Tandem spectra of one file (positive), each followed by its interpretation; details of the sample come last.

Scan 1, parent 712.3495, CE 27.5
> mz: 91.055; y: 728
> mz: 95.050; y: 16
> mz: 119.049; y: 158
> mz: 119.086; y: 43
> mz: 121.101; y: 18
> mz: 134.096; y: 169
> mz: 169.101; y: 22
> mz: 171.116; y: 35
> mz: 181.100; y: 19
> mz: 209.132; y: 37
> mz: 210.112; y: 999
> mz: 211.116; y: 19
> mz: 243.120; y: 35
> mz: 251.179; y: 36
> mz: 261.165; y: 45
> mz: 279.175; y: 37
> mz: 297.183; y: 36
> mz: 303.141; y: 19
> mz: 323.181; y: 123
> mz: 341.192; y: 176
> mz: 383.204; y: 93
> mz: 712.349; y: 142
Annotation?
Best ion formula, uncertain: C43H46N5O5+.
Assigned peaks: m/z 712.349 C43H46N5O5+ precursor | m/z 261.165 C20H21+ | m/z 210.112 C11H16NO3+ | m/z 134.096 C9H12N+ | m/z 119.086 C9H11+ | m/z 119.049 C8H7O+ | m/z 91.055 C7H7+

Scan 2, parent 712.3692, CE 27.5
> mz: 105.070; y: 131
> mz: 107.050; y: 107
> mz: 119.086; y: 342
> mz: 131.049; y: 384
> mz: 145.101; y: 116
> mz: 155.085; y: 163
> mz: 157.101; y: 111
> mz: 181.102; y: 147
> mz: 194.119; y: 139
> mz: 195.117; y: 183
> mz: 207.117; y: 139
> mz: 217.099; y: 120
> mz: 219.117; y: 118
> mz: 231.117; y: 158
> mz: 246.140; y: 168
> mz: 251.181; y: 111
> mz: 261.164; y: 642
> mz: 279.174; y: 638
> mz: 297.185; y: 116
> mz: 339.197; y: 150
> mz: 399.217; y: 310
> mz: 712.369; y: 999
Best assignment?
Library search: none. Formula: undetermined. Low-mass fragments fit 157.101 C12H13+, 119.086 C9H11+, 107.050 C7H7O+, 105.070 C8H9+.

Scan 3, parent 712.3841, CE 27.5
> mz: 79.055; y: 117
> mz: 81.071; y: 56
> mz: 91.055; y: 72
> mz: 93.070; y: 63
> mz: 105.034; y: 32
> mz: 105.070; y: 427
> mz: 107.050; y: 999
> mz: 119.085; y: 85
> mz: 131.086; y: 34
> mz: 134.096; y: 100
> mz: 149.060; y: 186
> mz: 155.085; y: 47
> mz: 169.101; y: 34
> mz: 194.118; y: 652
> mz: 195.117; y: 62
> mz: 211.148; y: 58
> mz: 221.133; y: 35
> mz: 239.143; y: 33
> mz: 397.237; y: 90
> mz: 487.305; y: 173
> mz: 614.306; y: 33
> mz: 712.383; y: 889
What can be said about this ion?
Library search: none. Candidate ion formulas, none certain: C43H54NO8+ 0.43. Low-mass fragments fit 134.096 C9H12N+, 119.085 C9H11+, 107.050 C7H7O+, 105.070 C8H9+, 93.070 C7H9+.

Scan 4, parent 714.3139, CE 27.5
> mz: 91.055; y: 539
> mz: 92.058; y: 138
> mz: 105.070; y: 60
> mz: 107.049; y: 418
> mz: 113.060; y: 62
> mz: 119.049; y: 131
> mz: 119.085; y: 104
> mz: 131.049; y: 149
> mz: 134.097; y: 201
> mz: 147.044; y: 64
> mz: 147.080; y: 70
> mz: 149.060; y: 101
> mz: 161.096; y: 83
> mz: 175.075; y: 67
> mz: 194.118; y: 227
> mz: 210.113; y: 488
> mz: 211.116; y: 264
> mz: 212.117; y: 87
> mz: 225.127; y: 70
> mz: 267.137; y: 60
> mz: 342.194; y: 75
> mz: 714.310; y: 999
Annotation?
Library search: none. Formula: undetermined. Low-mass fragments fit 134.097 C9H12N+, 119.085 C9H11+, 113.060 C6H9O2+, 107.049 C7H7O+, 105.070 C8H9+, 91.055 C7H7+. Often a marker: 91.055 (benzyl or tropylium); isomers are possible.

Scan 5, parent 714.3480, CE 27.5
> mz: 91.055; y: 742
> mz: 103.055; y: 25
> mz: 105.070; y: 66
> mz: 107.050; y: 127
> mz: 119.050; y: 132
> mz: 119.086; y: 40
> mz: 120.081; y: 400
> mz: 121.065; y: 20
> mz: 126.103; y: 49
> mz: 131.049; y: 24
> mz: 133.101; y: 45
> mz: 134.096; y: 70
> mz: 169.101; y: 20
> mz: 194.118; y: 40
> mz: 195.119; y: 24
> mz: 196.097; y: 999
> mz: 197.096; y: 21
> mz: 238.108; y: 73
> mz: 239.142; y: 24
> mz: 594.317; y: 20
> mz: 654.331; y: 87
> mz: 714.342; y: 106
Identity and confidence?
Best ion formula, uncertain: C38H52NO12+.
Assigned peaks: m/z 714.342 C38H52NO12+ precursor | m/z 238.108 C12H16NO4+ | m/z 196.097 C10H14NO3+ | m/z 194.118 C11H16NO2+ | m/z 134.096 C9H12N+ | m/z 133.101 C10H13+ | m/z 120.081 C8H10N+ | m/z 119.086 C9H11+ | m/z 119.050 C8H7O+ | m/z 107.050 C7H7O+ | m/z 105.070 C8H9+ | m/z 91.055 C7H7+

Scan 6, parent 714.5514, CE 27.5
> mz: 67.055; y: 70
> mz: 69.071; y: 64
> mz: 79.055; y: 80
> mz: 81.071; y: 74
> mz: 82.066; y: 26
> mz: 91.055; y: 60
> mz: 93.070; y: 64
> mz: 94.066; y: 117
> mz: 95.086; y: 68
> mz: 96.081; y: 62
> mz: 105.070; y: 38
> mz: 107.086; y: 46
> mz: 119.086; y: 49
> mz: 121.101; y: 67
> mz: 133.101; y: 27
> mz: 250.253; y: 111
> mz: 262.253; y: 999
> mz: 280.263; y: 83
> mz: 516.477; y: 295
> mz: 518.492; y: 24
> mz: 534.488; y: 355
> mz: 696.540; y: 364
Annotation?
Tentatively the lipid HexCer 34:2;O3 (C40H75NO9, [M+H]+).
Assigned peaks: m/z 696.540 C40H74NO8+ (H2O lost) | m/z 534.488 C34H64NO3+ | m/z 516.477 C34H62NO2+ | m/z 262.253 C18H32N+ | m/z 250.253 C17H32N+ | m/z 121.101 C9H13+ | m/z 119.086 C9H11+ | m/z 107.086 C8H11+ | m/z 96.081 C6H10N+ | m/z 95.086 C7H11+ | m/z 94.066 C6H8N+ | m/z 93.070 C7H9+ | m/z 91.055 C7H7+ | m/z 81.071 C6H9+ | m/z 79.055 C6H7+ | m/z 69.071 C5H9+ | m/z 67.055 C5H7+

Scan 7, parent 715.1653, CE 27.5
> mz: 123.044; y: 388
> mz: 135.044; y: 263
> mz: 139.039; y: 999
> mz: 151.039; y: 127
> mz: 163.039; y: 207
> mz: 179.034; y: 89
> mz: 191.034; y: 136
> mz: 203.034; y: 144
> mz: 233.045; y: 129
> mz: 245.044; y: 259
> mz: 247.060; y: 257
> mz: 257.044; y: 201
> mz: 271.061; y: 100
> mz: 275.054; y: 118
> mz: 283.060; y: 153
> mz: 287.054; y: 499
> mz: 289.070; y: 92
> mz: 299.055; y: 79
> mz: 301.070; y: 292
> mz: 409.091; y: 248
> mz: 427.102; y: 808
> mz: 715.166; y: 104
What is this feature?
Best ion formula, uncertain: C37H31O15+.
Assigned peaks: m/z 715.166 C37H31O15+ precursor | m/z 427.102 C22H19O9+ | m/z 409.091 C22H17O8+ | m/z 301.070 C16H13O6+ | m/z 299.055 C16H11O6+ | m/z 289.070 C15H13O6+ | m/z 287.054 C15H11O6+ | m/z 283.060 C16H11O5+ | m/z 275.054 C14H11O6+ | m/z 271.061 C15H11O5+ | m/z 257.044 C14H9O5+ | m/z 247.060 C13H11O5+ | m/z 245.044 C13H9O5+ | m/z 233.045 C12H9O5+ | m/z 203.034 C11H7O4+ | m/z 191.034 C10H7O4+ | m/z 179.034 C9H7O4+ | m/z 163.039 C9H7O3+ | m/z 151.039 C8H7O3+ | m/z 139.039 C7H7O3+ | m/z 135.044 C8H7O2+ | m/z 123.044 C7H7O2+

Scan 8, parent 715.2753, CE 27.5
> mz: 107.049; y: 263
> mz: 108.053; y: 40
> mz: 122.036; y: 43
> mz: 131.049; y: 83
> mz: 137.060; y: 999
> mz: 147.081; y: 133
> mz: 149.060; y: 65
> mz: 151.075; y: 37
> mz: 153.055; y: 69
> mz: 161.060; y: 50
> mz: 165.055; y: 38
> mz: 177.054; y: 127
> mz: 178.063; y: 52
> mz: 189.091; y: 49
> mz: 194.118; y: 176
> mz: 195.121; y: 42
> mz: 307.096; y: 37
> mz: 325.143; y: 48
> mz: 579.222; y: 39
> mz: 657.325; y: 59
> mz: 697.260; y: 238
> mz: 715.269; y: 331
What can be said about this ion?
Likely formula C40H42O12 ([M+H]+, ion C40H43O12+). Likely class: Furanoid lignans.
Assigned peaks: m/z 715.269 C40H43O12+ precursor | m/z 325.143 C20H21O4+ | m/z 189.091 C12H13O2+ | m/z 177.054 C10H9O3+ | m/z 161.060 C10H9O2+ | m/z 153.055 C8H9O3+ | m/z 149.060 C9H9O2+ | m/z 147.081 C10H11O+ | m/z 137.060 C8H9O2+ | m/z 131.049 C9H7O+ | m/z 107.049 C7H7O+

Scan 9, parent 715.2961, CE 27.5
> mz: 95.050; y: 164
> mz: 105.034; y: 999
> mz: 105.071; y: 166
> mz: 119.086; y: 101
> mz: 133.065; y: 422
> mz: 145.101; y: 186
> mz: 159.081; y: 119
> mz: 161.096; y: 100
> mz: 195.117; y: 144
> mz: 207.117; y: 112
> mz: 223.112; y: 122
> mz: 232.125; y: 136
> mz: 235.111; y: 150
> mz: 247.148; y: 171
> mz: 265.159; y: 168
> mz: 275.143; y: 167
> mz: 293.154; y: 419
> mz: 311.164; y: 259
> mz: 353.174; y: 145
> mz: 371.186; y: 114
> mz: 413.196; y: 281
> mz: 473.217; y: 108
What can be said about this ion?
Best ion formula, uncertain: C37H47O14+.
Assigned peaks: m/z 473.217 C26H33O8+ | m/z 413.196 C24H29O6+ | m/z 371.186 C22H27O5+ | m/z 311.164 C20H23O3+ | m/z 293.154 C20H21O2+ | m/z 275.143 C20H19O+ | m/z 265.159 C19H21O+ | m/z 247.148 C19H19+ | m/z 235.111 C17H15O+ | m/z 232.125 C18H16+• | m/z 223.112 C16H15O+ | m/z 207.117 C16H15+ | m/z 195.117 C15H15+ | m/z 161.096 C11H13O+ | m/z 159.081 C11H11O+ | m/z 145.101 C11H13+ | m/z 133.065 C9H9O+ | m/z 119.086 C9H11+ | m/z 105.071 C8H9+ | m/z 105.034 C7H5O+ | m/z 95.050 C6H7O+

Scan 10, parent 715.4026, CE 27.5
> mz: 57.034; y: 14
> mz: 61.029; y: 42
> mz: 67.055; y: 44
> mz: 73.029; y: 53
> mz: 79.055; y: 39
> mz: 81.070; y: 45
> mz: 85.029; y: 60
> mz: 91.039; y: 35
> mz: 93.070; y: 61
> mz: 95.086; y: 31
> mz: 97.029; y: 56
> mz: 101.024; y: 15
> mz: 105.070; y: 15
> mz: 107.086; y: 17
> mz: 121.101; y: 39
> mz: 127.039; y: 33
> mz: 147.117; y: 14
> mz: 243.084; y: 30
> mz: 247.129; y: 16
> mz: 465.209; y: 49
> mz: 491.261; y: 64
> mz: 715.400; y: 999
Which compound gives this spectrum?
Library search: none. Formula: undetermined. Low-mass fragments fit 147.117 C11H15+, 127.039 C6H7O3+, 121.101 C9H13+, 107.086 C8H11+, 105.070 C8H9+, 101.024 C4H5O3+, 97.029 C5H5O2+, 95.086 C7H11+, 93.070 C7H9+, 91.039 C3H7O3+, 79.055 C6H7+.

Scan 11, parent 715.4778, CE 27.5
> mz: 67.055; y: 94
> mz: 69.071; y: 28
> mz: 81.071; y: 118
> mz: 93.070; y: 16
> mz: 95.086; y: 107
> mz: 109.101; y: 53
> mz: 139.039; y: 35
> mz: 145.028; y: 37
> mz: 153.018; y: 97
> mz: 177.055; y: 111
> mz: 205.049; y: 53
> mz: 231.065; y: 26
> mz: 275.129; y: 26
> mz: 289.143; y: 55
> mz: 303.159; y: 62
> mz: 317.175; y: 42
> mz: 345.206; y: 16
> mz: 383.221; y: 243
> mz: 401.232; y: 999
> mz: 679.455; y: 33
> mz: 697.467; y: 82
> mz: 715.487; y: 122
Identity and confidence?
Best ion formula, uncertain: C42H67O9+.
Assigned peaks: m/z 715.487 C42H67O9+ precursor | m/z 697.467 C42H65O8+ (H2O lost) | m/z 401.232 C24H33O5+ | m/z 383.221 C24H31O4+ | m/z 317.175 C19H25O4+ | m/z 303.159 C18H23O4+ | m/z 289.143 C17H21O4+ | m/z 205.049 C11H9O4+ | m/z 177.055 C10H9O3+ | m/z 153.018 C7H5O4+ | m/z 109.101 C8H13+ | m/z 95.086 C7H11+ | m/z 81.071 C6H9+ | m/z 67.055 C5H7+

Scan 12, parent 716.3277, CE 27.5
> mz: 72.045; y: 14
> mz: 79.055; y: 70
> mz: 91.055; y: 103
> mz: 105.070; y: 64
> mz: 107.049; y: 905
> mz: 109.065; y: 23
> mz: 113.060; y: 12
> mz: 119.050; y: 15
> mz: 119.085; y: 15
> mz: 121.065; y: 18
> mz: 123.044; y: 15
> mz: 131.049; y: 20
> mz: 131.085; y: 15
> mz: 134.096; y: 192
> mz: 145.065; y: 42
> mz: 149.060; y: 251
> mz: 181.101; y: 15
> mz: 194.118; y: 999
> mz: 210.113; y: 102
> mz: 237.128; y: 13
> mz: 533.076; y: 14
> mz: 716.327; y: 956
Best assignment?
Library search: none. Candidate ion formulas, none certain: C37H50NO13+ 0.55. If C37H50NO13+: peaks explained: 210.113 C11H16NO3+, 194.118 C11H16NO2+, 149.060 C9H9O2+, 145.065 C10H9O+, 107.049 C7H7O+, 105.070 C8H9+, 91.055 C7H7+, 79.055 C6H7+.

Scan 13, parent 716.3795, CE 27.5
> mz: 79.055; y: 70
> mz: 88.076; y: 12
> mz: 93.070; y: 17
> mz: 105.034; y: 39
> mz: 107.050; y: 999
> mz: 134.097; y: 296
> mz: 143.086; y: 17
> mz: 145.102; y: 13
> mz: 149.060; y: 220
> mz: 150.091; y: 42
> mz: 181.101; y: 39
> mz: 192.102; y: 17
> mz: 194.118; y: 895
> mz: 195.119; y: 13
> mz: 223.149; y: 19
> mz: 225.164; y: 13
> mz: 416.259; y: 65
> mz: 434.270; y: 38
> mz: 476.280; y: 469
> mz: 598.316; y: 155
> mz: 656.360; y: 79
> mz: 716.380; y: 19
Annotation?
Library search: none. Candidate ion formulas, none certain: C42H54NO9+ 0.52. The first would be C42H53NO9 as [M+H]+. If C42H54NO9+: peaks explained: 656.360 C40H50NO7+, 598.316 C37H44NO6+, 476.280 C30H38NO4+, 416.259 C28H34NO2+, 194.118 C11H16NO2+, 150.091 C9H12NO+, 149.060 C9H9O2+, 134.097 C9H12N+, 107.050 C7H7O+, 79.055 C6H7+.

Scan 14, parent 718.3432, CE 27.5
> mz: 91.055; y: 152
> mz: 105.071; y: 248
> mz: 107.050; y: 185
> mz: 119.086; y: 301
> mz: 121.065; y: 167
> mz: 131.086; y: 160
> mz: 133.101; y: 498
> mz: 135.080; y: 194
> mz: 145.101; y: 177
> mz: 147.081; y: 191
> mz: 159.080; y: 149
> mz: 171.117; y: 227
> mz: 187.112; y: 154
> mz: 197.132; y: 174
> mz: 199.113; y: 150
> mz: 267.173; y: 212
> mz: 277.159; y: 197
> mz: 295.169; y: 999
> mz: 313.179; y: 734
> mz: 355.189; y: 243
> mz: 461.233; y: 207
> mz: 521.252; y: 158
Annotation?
Best ion formula, uncertain: C37H52NO13+.
Assigned peaks: m/z 461.233 C29H33O5+ | m/z 313.179 C20H25O3+ | m/z 295.169 C20H23O2+ | m/z 277.159 C20H21O+ | m/z 199.113 C14H15O+ | m/z 197.132 C15H17+ | m/z 187.112 C13H15O+ | m/z 171.117 C13H15+ | m/z 159.080 C11H11O+ | m/z 147.081 C10H11O+ | m/z 145.101 C11H13+ | m/z 135.080 C9H11O+ | m/z 133.101 C10H13+ | m/z 131.086 C10H11+ | m/z 121.065 C8H9O+ | m/z 119.086 C9H11+ | m/z 107.050 C7H7O+ | m/z 105.071 C8H9+ | m/z 91.055 C7H7+

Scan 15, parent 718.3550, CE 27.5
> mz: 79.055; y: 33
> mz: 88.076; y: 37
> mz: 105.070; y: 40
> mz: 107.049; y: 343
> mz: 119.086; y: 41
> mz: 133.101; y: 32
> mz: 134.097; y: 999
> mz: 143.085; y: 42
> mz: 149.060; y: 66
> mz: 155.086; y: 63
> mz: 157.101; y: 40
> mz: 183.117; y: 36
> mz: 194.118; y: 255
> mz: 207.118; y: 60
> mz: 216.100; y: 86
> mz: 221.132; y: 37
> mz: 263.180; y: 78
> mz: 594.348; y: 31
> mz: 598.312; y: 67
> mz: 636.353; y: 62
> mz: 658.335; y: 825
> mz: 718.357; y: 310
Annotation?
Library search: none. Candidate ion formulas, none certain: C36H52N3O12+ 0.19. Losses from the precursor: C2H4O2 to 658.335. Low-mass fragments fit 155.086 C12H11+, 134.097 C9H12N+, 107.049 C7H7O+.

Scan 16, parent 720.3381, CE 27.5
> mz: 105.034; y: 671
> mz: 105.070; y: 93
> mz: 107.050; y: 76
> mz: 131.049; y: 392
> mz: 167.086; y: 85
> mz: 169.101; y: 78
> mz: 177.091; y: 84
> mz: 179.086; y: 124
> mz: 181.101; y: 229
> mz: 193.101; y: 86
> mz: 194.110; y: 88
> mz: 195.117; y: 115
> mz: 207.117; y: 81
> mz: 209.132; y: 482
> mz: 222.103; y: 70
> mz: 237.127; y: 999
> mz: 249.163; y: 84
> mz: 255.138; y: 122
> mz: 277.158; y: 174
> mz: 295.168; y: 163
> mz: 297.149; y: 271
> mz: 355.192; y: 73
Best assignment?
Best ion formula, uncertain: C40H50NO11+.
Assigned peaks: m/z 355.192 C22H27O4+ | m/z 297.149 C19H21O3+ | m/z 277.158 C20H21O+ | m/z 255.138 C17H19O2+ | m/z 249.163 C19H21+ | m/z 237.127 C17H17O+ | m/z 209.132 C16H17+ | m/z 207.117 C16H15+ | m/z 195.117 C15H15+ | m/z 193.101 C15H13+ | m/z 181.101 C14H13+ | m/z 179.086 C14H11+ | m/z 177.091 C11H13O2+ | m/z 169.101 C13H13+ | m/z 167.086 C13H11+ | m/z 131.049 C9H7O+ | m/z 107.050 C7H7O+ | m/z 105.070 C8H9+ | m/z 105.034 C7H5O+

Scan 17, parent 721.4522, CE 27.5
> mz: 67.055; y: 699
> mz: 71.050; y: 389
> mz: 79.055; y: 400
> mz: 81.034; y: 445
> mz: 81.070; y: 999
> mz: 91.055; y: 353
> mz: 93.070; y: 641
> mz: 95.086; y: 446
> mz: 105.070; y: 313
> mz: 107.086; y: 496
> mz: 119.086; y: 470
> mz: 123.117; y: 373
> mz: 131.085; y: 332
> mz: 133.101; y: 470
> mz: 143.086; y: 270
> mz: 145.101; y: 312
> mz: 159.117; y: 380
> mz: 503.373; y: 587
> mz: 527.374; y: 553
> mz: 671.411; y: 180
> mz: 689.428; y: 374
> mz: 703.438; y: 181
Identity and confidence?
Best ion formula, uncertain: C40H65O11+.
Assigned peaks: m/z 689.428 C39H61O10+ (CH4O lost) | m/z 527.374 C33H51O5+ | m/z 503.373 C31H51O5+ | m/z 159.117 C12H15+ | m/z 145.101 C11H13+ | m/z 143.086 C11H11+ | m/z 133.101 C10H13+ | m/z 131.085 C10H11+ | m/z 123.117 C9H15+ | m/z 119.086 C9H11+ | m/z 107.086 C8H11+ | m/z 105.070 C8H9+ | m/z 95.086 C7H11+ | m/z 93.070 C7H9+ | m/z 91.055 C7H7+ | m/z 81.070 C6H9+ | m/z 81.034 C5H5O+ | m/z 79.055 C6H7+ | m/z 71.050 C4H7O+ | m/z 67.055 C5H7+

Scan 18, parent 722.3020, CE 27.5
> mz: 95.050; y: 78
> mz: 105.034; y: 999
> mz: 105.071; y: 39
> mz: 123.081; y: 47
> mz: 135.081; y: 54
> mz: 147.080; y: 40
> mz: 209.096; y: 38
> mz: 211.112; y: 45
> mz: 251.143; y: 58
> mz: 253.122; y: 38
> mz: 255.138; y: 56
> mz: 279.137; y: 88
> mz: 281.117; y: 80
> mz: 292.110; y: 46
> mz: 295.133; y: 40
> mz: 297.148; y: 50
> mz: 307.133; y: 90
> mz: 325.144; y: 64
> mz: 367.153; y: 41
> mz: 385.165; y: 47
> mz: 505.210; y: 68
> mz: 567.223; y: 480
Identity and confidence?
Best ion formula, uncertain: C35H48NO15+.
Assigned peaks: m/z 385.165 C22H25O6+ | m/z 325.144 C20H21O4+ | m/z 307.133 C20H19O3+ | m/z 297.148 C19H21O3+ | m/z 295.133 C19H19O3+ | m/z 281.117 C18H17O3+ | m/z 279.137 C19H19O2+ | m/z 255.138 C17H19O2+ | m/z 251.143 C18H19O+ | m/z 211.112 C15H15O+ | m/z 147.080 C10H11O+ | m/z 135.081 C9H11O+ | m/z 123.081 C8H11O+ | m/z 105.034 C7H5O+ | m/z 95.050 C6H7O+

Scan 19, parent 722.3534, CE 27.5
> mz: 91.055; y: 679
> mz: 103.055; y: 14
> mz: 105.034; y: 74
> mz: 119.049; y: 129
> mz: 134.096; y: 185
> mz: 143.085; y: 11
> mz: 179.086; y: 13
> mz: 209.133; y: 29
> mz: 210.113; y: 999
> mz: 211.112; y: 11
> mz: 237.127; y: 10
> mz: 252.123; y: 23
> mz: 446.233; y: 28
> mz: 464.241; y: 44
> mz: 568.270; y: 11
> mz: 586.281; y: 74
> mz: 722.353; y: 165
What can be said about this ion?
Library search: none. Candidate ion formulas, none certain: C40H52NO11+ 0.53. The first would be C40H51NO11 as [M+H]+. If C40H52NO11+: fragments: 586.281 C35H40NO7+, 210.113 C11H16NO3+, 134.096 C9H12N+, 119.049 C8H7O+, 105.034 C7H5O+, 91.055 C7H7+.

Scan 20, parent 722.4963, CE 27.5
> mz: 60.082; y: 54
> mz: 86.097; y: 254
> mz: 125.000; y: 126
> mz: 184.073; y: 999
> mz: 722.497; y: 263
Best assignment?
Tentatively the lipid PC 29:1;O2 (C37H72NO10P, [M+H]+).
Assigned peaks: m/z 722.497 C37H73NO10P+ precursor | m/z 184.073 C5H15NO4P+ | m/z 125.000 C2H6O4P+ | m/z 86.097 C5H12N+ | m/z 60.082 C3H10N+

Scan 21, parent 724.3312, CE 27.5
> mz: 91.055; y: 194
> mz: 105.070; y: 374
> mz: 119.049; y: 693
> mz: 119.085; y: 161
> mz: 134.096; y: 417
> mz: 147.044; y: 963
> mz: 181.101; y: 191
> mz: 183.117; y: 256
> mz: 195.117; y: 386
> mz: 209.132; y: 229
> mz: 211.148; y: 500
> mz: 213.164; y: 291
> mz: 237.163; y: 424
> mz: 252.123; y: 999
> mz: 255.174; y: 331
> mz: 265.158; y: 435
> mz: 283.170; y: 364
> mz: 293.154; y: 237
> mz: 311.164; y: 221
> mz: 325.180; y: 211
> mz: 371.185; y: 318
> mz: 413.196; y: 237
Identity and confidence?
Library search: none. Formula: undetermined. Low-mass fragments fit 134.096 C9H12N+, 119.085 C9H11+, 105.070 C8H9+.

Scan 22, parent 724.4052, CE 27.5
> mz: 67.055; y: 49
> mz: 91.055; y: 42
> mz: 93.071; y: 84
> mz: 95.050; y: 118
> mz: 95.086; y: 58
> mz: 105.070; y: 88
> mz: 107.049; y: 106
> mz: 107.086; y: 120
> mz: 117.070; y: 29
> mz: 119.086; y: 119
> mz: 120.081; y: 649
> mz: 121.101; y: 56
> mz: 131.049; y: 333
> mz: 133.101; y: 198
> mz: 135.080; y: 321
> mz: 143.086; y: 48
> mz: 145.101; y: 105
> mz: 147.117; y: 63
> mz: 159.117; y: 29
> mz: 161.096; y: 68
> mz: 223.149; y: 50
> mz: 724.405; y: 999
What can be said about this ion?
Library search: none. Candidate ion formulas, none certain: C41H58NO10+ 0.53. The first would be C41H57NO10 as [M+H]+. If C41H58NO10+: fragment formulas: 223.149 C17H19+, 161.096 C11H13O+, 159.117 C12H15+, 147.117 C11H15+, 145.101 C11H13+, 143.086 C11H11+, 135.080 C9H11O+, 133.101 C10H13+, 131.049 C9H7O+, 121.101 C9H13+, 120.081 C8H10N+, 119.086 C9H11+, 117.070 C9H9+, 107.086 C8H11+, 107.049 C7H7O+, 105.070 C8H9+, 95.086 C7H11+, 95.050 C6H7O+, 93.071 C7H9+, 91.055 C7H7+, 67.055 C5H7+.

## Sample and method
Organism listed for the study: Taxus wallichiana var. chinensis
Acquired on: Q Exactive
Project: Reference metabolome of Taxus wallichiana var. chinensis, several tissues, redundant spectra removed
